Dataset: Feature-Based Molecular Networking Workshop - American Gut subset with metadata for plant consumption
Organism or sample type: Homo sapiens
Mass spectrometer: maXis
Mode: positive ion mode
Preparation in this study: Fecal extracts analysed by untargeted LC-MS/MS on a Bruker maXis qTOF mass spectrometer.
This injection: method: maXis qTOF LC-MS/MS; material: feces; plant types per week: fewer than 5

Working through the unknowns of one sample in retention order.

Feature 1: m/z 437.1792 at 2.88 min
productMz=119.084 h=6
productMz=130.065 h=9
productMz=133.102 h=12 assignment=C10H13+
productMz=175.112 h=11 assignment=C12H15O+
productMz=182.080 h=6
productMz=235.133 h=18 assignment=C14H19O3+
productMz=317.136 h=12 assignment=C16H22NaO5+
productMz=377.160 h=57
productMz=378.162 h=13
productMz=379.169 h=9
productMz=381.278 h=13
productMz=399.292 h=16
productMz=417.305 h=6
productMz=437.180 h=100 assignment=C20H30NaO9+ precursor
What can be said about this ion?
Best ion formula, uncertain: C20H30NaO9+.

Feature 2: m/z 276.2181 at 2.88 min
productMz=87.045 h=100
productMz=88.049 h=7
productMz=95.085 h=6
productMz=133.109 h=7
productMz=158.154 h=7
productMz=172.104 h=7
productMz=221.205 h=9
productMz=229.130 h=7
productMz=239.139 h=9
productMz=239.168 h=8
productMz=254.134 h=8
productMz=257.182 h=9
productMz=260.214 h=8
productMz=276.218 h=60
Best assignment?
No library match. Formula candidates: C14H30NO4+ 0.10. Fragments with one fitting formula: 87.045 C4H7O2+.

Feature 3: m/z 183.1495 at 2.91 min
productMz=107.047 h=9
productMz=108.960 h=10
productMz=113.965 h=11
productMz=131.973 h=8
productMz=136.077 h=12
productMz=136.116 h=18
productMz=141.069 h=9
productMz=156.138 h=100 assignment=C9H18NO+
productMz=159.971 h=10
Best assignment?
Ion C10H19N2O+, likely [M+H]+ of C10H18N2O; structure open. A better scan would help confirm this.

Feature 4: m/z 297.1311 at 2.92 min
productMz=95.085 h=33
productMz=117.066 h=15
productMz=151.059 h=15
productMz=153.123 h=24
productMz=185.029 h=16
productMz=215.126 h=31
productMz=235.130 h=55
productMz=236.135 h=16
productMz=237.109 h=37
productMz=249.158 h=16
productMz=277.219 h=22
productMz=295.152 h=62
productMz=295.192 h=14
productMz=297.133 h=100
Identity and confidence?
Best ion formula, uncertain: C13H22NaO6+.

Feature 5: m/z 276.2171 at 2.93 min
productMz=87.044 h=100 assignment=C4H7O2+
productMz=93.071 h=7 assignment=C7H9+
productMz=95.086 h=31 assignment=C7H11+
productMz=109.067 h=8
productMz=119.081 h=9
productMz=133.072 h=10
productMz=133.103 h=7
productMz=150.087 h=9
productMz=186.182 h=9
productMz=200.127 h=10
productMz=215.107 h=7
productMz=254.136 h=10
productMz=258.146 h=7
productMz=276.218 h=37 assignment=C14H30NO4+ precursor
What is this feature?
Best ion formula, uncertain: C14H30NO4+.

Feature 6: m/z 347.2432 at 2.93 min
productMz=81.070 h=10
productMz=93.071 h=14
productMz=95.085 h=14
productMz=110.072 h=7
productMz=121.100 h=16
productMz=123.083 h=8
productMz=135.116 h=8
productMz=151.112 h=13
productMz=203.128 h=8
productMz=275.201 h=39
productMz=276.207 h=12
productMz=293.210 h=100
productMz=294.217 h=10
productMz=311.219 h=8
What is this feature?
Best ion formula, uncertain: C18H35O6+. This spectrum alone may not be enough to confirm it.

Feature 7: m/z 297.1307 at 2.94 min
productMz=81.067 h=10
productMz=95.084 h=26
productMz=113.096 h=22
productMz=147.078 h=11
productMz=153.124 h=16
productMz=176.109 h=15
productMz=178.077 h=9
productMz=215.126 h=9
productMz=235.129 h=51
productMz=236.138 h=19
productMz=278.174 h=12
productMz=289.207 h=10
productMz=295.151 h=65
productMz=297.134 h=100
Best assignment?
Composition C13H22NaO6+; not identified further. A better scan would help confirm this.

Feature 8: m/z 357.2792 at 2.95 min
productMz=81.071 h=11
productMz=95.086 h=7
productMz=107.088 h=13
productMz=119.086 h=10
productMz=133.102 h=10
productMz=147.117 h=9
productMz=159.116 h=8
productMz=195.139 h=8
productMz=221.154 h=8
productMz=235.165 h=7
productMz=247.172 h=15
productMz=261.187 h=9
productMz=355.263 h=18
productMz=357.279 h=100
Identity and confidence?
Composition C24H37O2+; not identified further.

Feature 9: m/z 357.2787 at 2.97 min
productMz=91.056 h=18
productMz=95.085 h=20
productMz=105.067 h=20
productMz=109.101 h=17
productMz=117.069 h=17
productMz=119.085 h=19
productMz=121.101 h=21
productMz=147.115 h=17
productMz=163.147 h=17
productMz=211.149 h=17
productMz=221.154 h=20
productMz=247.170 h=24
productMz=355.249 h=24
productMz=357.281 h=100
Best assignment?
Composition C24H37O2+; not identified further.

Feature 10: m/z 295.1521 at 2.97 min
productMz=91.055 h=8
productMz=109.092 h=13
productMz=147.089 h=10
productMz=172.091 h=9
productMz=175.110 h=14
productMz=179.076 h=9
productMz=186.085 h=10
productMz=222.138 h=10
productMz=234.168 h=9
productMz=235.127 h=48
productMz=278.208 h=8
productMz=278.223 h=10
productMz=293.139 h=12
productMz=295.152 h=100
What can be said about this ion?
Composition C14H24NaO5+; not identified further. A better scan would help confirm this.

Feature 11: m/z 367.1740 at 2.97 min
productMz=81.071 h=4 assignment=C6H9+
productMz=83.085 h=4 assignment=C6H11+
productMz=90.021 h=3
productMz=93.069 h=7
productMz=95.085 h=7 assignment=C7H11+
productMz=229.149 h=4
productMz=243.153 h=5
productMz=247.130 h=11 assignment=C13H20NaO3+
productMz=307.153 h=35 assignment=C15H24NaO5+
productMz=308.155 h=8
productMz=309.174 h=4
productMz=365.171 h=11
productMz=365.223 h=5
productMz=367.173 h=100 assignment=C17H28NaO7+ precursor
Annotation?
Best ion formula, uncertain: C17H28NaO7+.

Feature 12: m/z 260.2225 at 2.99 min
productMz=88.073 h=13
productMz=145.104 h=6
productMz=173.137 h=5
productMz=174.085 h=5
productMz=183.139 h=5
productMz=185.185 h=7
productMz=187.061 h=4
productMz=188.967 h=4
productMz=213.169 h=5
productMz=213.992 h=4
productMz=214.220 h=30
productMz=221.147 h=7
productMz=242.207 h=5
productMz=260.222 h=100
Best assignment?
Best ion formula, uncertain: C14H30NO3+.

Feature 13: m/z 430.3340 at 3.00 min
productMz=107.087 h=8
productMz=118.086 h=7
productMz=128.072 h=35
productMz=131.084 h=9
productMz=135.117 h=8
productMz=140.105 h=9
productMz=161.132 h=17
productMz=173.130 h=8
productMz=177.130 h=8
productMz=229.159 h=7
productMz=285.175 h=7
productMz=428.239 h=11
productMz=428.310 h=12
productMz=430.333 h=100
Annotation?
Best ion formula, uncertain: C27H44NO3+.

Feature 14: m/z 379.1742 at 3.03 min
productMz=85.065 h=5 assignment=C5H9O+
productMz=93.070 h=10 assignment=C7H9+
productMz=95.051 h=6
productMz=121.103 h=6
productMz=159.117 h=10 assignment=C12H15+
productMz=197.154 h=6 assignment=C12H21O2+
productMz=199.111 h=16
productMz=242.166 h=8
productMz=259.128 h=11
productMz=319.153 h=53 assignment=C16H24NaO5+
productMz=327.143 h=7
productMz=377.163 h=6
productMz=377.245 h=7
productMz=379.173 h=100 assignment=C18H28NaO7+ precursor
Identity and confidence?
Ion C18H28NaO7+, likely [M+Na]+ of C18H28O7; structure open. Class: Carboxylic acids and derivatives. A better scan would help confirm this.

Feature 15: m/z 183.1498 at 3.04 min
productMz=77.008 h=9
productMz=85.067 h=19
productMz=100.038 h=7
productMz=110.062 h=8
productMz=141.951 h=6
productMz=149.133 h=8
productMz=156.139 h=100 assignment=C9H18NO+
productMz=159.973 h=14
productMz=164.076 h=9
productMz=165.128 h=5
productMz=183.151 h=16 assignment=C10H19N2O+ precursor
What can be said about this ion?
Ion C10H19N2O+, likely [M+H]+ of C10H18N2O; structure open. A better scan would help confirm this.

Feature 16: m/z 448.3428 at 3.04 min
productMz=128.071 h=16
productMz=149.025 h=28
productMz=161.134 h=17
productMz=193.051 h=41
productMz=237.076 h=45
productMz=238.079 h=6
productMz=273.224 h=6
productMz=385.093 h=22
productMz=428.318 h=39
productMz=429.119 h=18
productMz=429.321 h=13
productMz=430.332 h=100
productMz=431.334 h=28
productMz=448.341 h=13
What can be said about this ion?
Composition C27H46NO4+; not identified further. A better scan would help confirm this.

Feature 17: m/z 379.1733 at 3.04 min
productMz=111.080 h=8 assignment=C7H11O+
productMz=117.070 h=8 assignment=C9H9+
productMz=127.082 h=7
productMz=127.983 h=7
productMz=134.878 h=7
productMz=135.118 h=7 assignment=C10H15+
productMz=137.138 h=7
productMz=159.114 h=7
productMz=177.128 h=10 assignment=C12H17O+
productMz=306.212 h=10
productMz=319.152 h=70 assignment=C16H24NaO5+
productMz=320.150 h=10
productMz=321.173 h=11
productMz=379.172 h=100 assignment=C18H28NaO7+ precursor
Best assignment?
Best ion formula, uncertain: C18H28NaO7+.

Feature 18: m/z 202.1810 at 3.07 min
productMz=156.177 h=5
productMz=174.185 h=32 assignment=C10H24NO+
productMz=175.187 h=1
productMz=184.172 h=17
productMz=202.181 h=100 assignment=C11H24NO2+ precursor
Annotation?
Ion C11H24NO2+, likely [M+H]+ of C11H23NO2; structure open. A better scan would help confirm this.
Structure candidates for C11H23NO2 [M+H]+, most likely first: 27% 11-aminoundecanoicacid, NCCCCCCCCCCC(=O)O; 73% something else

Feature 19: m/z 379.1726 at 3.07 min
productMz=79.054 h=14 assignment=C6H7+
productMz=93.070 h=36 assignment=C7H9+
productMz=119.086 h=14 assignment=C9H11+
productMz=121.102 h=83 assignment=C9H13+
productMz=177.127 h=34
productMz=237.148 h=32
productMz=241.148 h=17
productMz=259.133 h=27
productMz=260.207 h=16
productMz=307.216 h=15
productMz=319.151 h=52 assignment=C16H24NaO5+
productMz=320.155 h=17
productMz=323.149 h=14
productMz=379.174 h=100 assignment=C18H28NaO7+ precursor
What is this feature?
Ion C18H28NaO7+, likely [M+Na]+ of C18H28O7; structure open. Class: Carboxylic acids and derivatives. A better scan would help confirm this.

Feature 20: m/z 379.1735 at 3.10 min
productMz=79.055 h=22 assignment=C6H7+
productMz=81.069 h=23 assignment=C6H9+
productMz=93.070 h=58 assignment=C7H9+
productMz=116.070 h=20
productMz=121.103 h=38 assignment=C9H13+
productMz=131.087 h=33 assignment=C10H11+
productMz=154.068 h=23
productMz=161.134 h=22
productMz=177.129 h=42
productMz=237.150 h=44 assignment=C14H21O3+
productMz=259.124 h=23
productMz=319.154 h=76
productMz=321.166 h=100 assignment=C16H26NaO5+
productMz=379.175 h=100 assignment=C18H28NaO7+ precursor
Best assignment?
Ion C18H28NaO7+, likely [M+Na]+ of C18H28O7; structure open. Class: Carboxylic acids and derivatives. A better scan would help confirm this.

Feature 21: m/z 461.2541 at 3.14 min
productMz=81.034 h=31 assignment=C5H5O+
productMz=119.085 h=25 assignment=C9H11+
productMz=145.102 h=31 assignment=C11H13+
productMz=156.094 h=23 assignment=C12H12+•
productMz=157.101 h=38 assignment=C12H13+
productMz=171.116 h=40 assignment=C13H15+
productMz=195.118 h=24 assignment=C15H15+
productMz=273.186 h=43 assignment=C18H25O2+
productMz=303.158 h=73 assignment=C18H23O4+
productMz=343.192 h=22 assignment=C21H27O4+
productMz=355.228 h=100 assignment=C23H31O3+
productMz=356.231 h=22
productMz=365.208 h=24
productMz=425.231 h=39 assignment=C26H33O5+
Identity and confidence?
Ion C26H37O7+, likely [M+H]+ of C26H36O7; structure open.

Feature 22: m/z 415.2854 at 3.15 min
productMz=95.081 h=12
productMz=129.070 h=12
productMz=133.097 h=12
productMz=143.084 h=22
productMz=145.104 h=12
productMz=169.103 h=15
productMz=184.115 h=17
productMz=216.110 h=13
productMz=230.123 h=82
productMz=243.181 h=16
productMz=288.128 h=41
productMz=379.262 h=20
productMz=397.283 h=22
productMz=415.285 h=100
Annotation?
Best ion formula, uncertain: C26H39O4+. Some main peaks are unassigned, so the spectrum may be mixed.

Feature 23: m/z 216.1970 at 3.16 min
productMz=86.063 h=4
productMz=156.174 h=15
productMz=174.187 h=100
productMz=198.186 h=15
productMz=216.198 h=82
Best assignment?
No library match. Formula candidates: C12H26NO2+ 0.89. Top candidate: [M+H]+ of C12H25NO2. Under C12H26NO2+: fragment formulas: 198.186 C12H24NO+, 174.187 C10H24NO+, 156.174 C10H22N+. Mass differences fit H2O to 198.186, C2H2O to 174.187.

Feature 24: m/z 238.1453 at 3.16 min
productMz=93.072 h=3
productMz=94.070 h=3
productMz=109.065 h=4 assignment=C7H9O+
productMz=119.086 h=3 assignment=C9H11+
productMz=121.089 h=8 assignment=C8H11N+•
productMz=122.099 h=3
productMz=136.113 h=8 assignment=C9H14N+
productMz=137.096 h=4 assignment=C9H13O+
productMz=148.077 h=13 assignment=C9H10NO+
productMz=162.094 h=3
productMz=177.129 h=3 assignment=C12H17O+
productMz=178.123 h=63 assignment=C11H16NO+
productMz=179.129 h=12
productMz=238.145 h=100 assignment=C13H20NO3+ precursor
Annotation?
Ion C13H20NO3+, likely [M+H]+ of C13H19NO3; structure open.

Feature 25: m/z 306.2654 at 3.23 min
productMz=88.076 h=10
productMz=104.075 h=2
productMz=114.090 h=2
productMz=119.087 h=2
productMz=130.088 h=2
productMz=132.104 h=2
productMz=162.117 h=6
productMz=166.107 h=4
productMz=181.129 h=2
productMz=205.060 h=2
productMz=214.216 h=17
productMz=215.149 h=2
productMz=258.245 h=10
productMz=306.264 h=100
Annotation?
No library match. No formula scored well. Fragments with one fitting formula: 88.076 C4H10NO+.

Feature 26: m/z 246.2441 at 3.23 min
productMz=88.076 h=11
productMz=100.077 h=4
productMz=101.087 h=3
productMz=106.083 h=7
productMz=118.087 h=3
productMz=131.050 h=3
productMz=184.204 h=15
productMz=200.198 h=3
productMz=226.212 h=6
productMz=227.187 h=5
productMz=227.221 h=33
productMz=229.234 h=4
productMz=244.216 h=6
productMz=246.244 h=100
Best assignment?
Composition C14H32NO2+; not identified further. A better scan would help confirm this.

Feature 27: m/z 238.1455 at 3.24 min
productMz=107.051 h=8
productMz=109.064 h=16 assignment=C7H9O+
productMz=136.111 h=7 assignment=C9H14N+
productMz=137.097 h=7 assignment=C9H13O+
productMz=148.075 h=26
productMz=177.130 h=10
productMz=178.124 h=100 assignment=C11H16NO+
productMz=183.099 h=8
productMz=198.103 h=11
productMz=199.149 h=9
productMz=202.198 h=6
productMz=213.977 h=9
productMz=220.178 h=7
productMz=238.144 h=76 assignment=C13H20NO3+ precursor
What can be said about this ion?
Ion C13H20NO3+, likely [M+H]+ of C13H19NO3; structure open. A better scan would help confirm this.

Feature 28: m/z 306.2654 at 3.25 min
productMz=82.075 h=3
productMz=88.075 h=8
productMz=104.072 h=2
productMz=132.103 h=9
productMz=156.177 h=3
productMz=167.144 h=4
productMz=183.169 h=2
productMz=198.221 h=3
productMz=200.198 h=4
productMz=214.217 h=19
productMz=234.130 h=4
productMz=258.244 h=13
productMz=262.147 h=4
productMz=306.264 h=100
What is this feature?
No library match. Formula candidates: C16H36NO4+ 0.79. Under C16H36NO4+: peaks explained: 258.244 C15H32NO2+, 214.217 C13H28NO+, 198.221 C13H28N+, 167.144 C11H19O+, 132.103 C6H14NO2+, 104.072 C4H10NO2+, 88.075 C4H10NO+.

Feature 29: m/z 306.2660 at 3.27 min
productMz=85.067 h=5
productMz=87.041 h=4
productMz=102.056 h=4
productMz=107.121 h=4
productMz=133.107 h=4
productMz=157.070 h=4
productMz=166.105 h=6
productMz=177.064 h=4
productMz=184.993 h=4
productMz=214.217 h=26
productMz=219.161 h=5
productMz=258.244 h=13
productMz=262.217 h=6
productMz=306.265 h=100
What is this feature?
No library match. No formula scored well.
